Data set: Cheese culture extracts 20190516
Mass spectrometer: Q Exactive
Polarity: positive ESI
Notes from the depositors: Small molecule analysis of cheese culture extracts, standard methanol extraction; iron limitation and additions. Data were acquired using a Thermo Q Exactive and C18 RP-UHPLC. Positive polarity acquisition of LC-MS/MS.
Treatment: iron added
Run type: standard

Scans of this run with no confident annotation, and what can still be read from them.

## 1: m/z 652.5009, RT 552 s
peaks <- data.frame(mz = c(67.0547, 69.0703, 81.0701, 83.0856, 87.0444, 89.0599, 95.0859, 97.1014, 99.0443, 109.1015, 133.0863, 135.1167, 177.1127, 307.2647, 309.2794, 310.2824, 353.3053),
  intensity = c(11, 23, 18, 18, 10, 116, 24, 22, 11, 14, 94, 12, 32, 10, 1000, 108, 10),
  annotation = c(NA, NA, NA, NA, NA, NA, NA, NA, NA, NA, NA, NA, NA, NA, "C20H37O2+", NA, NA))
Annotation: [M+NH4]+ of C34H66O10; a weak lead is CCCCCCCCC=CCCCCCCCC(=O)OCCOCCOCCOCCOCCOCCOCCOCCO or something close to it. Likely class: Fatty Acyls.
Candidates for C34H66O10 [M+NH4]+, with the chance of each: 35% CCCCCCCCC=CCCCCCCCC(=O)OCCOCCOCCOCCOCCOCCOCCOCCO | 65% other

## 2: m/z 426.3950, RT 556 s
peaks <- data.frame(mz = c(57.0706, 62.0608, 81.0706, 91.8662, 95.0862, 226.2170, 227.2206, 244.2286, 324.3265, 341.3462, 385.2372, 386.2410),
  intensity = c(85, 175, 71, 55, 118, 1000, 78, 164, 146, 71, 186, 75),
  annotation = c("C4H9+", "C2H8NO+", "C6H9+", NA, "C7H11+", "C14H28NO+", NA, NA, "C21H42NO+", NA, NA, NA))
Annotation: Likely formula C26H51NO3 ([M+H]+, ion C26H52NO3+). Likely class: Fatty Acyls.
Candidates for C26H51NO3 [M+H]+, with the chance of each: 14% 2-(dodecanoylamino)ethyl dodecanoate, CCCCCCCCCCCC(=O)NCCOC(=O)CCCCCCCCCCC | 8% CCCCCCCCCCCC(=O)N(CCO)C(=O)CCCCCCCCCCC (in silico) | 78% other

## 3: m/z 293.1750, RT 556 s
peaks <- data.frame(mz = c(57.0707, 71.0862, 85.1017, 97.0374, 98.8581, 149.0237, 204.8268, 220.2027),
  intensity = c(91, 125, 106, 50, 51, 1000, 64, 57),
  annotation = c("C4H9+", "C5H11+", "C6H13+", NA, NA, "C8H5O3+", NA, NA))
Annotation: [M+H]+ of C17H24O4; a weak lead is 2-nonoxycarbonylbenzoic acid, CCCCCCCCCOC(=O)c1ccccc1C(=O)O or something close to it. Likely class: Benzene and substituted derivatives.
Candidates for C17H24O4 [M+H]+, with the chance of each: 18% monoisononyl phthalate, CC(C)CCCCCCOC(=O)c1ccccc1C(=O)O | 17% 2-nonoxycarbonylbenzoic acid, CCCCCCCCCOC(=O)c1ccccc1C(=O)O | 65% other

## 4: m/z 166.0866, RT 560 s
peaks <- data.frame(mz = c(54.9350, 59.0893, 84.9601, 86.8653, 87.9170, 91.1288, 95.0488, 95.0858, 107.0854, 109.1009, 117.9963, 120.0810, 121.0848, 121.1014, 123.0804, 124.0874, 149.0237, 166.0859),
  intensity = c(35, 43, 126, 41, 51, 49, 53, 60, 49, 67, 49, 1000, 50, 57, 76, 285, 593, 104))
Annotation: Likely formula C9H11NO2 ([M+H]+, ion C9H12NO2+).

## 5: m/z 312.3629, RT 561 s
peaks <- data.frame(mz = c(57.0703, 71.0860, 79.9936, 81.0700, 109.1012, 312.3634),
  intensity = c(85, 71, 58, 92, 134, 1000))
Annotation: Composition C21H46N+; not identified further.

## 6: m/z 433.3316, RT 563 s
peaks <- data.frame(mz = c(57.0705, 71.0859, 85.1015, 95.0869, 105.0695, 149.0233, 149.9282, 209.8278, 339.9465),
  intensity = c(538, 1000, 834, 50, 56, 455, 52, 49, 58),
  annotation = c("C4H9+", "C5H11+", "C6H13+", NA, "C8H9+", "C8H5O3+", NA, NA, NA))
Annotation: Likely formula C27H44O4 ([M+H]+, ion C27H45O4+). Likely class: Benzene and substituted derivatives.
Candidates for C27H44O4 [M+H]+, with the chance of each: 14% CC(C)CCCCCCCOC(=O)c1ccccc1C(=O)OCCCCCCC(C)C | 9% 2-O-decyl 1-O-nonyl benzene-1,2-dicarboxylate, CCCCCCCCCCOC(=O)c1ccccc1C(=O)OCCCCCCCCC | 77% other

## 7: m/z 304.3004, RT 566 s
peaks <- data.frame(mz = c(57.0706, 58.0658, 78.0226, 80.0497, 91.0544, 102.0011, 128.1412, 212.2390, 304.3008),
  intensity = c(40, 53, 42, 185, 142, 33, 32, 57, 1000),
  annotation = c("C4H9+", "C3H8N+", NA, "C5H6N+", "C7H7+", NA, NA, NA, "C21H38N+ precursor"))
Annotation: [M]+ of C21H38N; a weak lead is Benzododecinium, CCCCCCCCCCCC[N+](C)(C)Cc1ccccc1 or something close to it.
Candidates for C21H38N [M]+, with the chance of each: 34% Benzododecinium, CCCCCCCCCCCC[N+](C)(C)Cc1ccccc1 | 6% Cetylpyridinium, CCCCCCCCCCCCCCCC[n+]1ccccc1 | 60% other

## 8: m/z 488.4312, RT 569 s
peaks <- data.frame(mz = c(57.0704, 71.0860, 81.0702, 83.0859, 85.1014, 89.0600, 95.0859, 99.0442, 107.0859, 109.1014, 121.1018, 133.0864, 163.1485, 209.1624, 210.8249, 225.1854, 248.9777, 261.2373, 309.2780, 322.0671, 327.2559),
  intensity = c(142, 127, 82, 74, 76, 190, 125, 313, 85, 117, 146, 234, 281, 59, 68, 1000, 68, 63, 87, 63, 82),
  annotation = c("C4H9+", "C5H11+", "C6H9+", "C6H11+", "C6H13+", NA, "C7H11+", "C5H7O2+", "C8H11+", "C8H13+", "C9H13+", NA, "C12H19+", NA, NA, "C14H25O2+", NA, NA, NA, NA, NA))
Annotation: Likely formula C28H54O5 ([M+NH4]+, ion C28H58NO5+).

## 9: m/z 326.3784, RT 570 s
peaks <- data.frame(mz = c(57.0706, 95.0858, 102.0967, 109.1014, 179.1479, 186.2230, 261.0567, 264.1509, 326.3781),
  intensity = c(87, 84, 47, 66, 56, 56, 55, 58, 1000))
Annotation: Ion formula probably C22H48N+.

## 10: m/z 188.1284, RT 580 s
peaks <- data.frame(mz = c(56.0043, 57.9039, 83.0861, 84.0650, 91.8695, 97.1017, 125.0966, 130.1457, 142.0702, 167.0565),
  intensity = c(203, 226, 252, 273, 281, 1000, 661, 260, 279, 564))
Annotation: Composition C9H18NO3+; not identified further.

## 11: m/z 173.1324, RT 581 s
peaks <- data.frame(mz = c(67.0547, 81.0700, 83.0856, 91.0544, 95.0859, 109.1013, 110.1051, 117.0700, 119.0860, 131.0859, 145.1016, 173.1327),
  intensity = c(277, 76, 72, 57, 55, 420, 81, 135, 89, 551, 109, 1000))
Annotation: Precursor loses C2H4 to 145.1016, C3H6 to 131.0859, C4H8 to 117.0700, C6H6 to 95.0859. Formula candidates: C13H17+ (score 0.74, explains 93%). If C13H17+: peaks explained: 145.1016 C11H13+, 131.0859 C10H11+, 119.0860 C9H11+, 117.0700 C9H9+, 109.1013 C8H13+, 95.0859 C7H11+, 91.0544 C7H7+, 83.0856 C6H11+, 81.0700 C6H9+, 67.0547 C5H7+. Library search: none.

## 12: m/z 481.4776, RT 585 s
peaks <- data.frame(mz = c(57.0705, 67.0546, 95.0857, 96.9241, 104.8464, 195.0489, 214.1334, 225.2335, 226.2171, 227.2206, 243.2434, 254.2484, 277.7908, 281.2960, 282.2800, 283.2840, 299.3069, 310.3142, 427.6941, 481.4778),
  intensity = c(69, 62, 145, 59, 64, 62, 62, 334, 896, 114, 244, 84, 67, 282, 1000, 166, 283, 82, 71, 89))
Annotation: Fragments with one fitting formula: 95.0857 C7H11+, 67.0546 C5H7+, 57.0705 C4H9+. No confident formula. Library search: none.

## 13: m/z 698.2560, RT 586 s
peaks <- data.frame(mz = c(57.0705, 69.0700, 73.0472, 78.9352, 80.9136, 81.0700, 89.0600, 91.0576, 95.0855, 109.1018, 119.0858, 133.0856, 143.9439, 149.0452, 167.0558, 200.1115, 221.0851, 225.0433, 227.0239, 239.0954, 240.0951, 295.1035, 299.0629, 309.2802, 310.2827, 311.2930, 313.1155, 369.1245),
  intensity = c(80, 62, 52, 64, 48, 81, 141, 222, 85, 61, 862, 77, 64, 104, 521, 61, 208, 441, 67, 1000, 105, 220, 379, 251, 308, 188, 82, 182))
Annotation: Fragments with one fitting formula: 149.0452 C5H9O5+, 119.0858 C9H11+, 109.1018 C8H13+, 95.0855 C7H11+, 89.0600 C4H9O2+, 81.0700 C6H9+, 69.0700 C5H9+, 57.0705 C4H9+. No confident formula. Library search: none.

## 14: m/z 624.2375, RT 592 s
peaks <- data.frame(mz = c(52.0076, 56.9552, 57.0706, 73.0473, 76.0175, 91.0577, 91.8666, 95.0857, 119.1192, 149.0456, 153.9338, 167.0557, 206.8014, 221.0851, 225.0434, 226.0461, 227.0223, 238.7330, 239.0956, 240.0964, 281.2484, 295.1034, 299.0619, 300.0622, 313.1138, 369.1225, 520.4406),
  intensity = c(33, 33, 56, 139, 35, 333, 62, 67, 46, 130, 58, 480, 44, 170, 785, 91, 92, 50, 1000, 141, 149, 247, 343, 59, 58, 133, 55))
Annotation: Likely siloxane background ion.

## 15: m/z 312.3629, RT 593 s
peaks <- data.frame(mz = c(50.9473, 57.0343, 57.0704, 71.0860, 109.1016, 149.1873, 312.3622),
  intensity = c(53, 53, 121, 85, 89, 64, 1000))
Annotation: Ion formula probably C21H46N+.

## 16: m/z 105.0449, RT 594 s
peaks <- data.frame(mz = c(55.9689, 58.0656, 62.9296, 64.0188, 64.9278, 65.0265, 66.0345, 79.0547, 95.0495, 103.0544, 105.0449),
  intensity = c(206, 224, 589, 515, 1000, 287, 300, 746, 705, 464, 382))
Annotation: Ion formula probably C6H5N2+.
